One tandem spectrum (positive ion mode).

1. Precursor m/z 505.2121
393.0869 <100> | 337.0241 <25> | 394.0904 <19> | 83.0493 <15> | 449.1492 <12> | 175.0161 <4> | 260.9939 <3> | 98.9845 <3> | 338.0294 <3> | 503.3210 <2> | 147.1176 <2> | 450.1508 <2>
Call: Mass differences fit C4H8 to 449.1492. Fragments with one fitting formula: 83.0493 C5H7O+. No formula scored well. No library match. Observed at 16.0 min.

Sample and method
Species: Pseudo-nitzschia multistriata
Instrument: Bruker Daltonics maXis series
Medium: artificial sea water
Material: cell pellet endo-metabolites
Data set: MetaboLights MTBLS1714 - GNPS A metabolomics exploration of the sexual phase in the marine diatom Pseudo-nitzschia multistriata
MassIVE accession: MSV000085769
